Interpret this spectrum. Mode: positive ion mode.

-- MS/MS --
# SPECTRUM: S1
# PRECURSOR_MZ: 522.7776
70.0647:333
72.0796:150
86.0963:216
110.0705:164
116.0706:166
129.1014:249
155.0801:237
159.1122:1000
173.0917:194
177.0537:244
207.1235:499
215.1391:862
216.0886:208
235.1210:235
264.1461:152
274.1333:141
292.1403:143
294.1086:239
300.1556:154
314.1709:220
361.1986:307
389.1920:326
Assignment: Small ions: 173.0917 C7H13N2O3+, 159.1122 C7H15N2O2+, 116.0706 C5H10NO2+, 110.0705 C5H8N3+, 86.0963 C5H12N+, 70.0647 C4H8N+. Elutes at 2.9 min.

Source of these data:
Sample origin: Acinonyx jubatus
Instrument: maXis
Preparation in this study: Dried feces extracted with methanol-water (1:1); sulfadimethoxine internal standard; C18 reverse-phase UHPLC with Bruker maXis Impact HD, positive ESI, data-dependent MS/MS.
This injection: method: C18 positive ESI maXis; health: healthy; material: feces; treatment: original diet (Special Beef)
Study: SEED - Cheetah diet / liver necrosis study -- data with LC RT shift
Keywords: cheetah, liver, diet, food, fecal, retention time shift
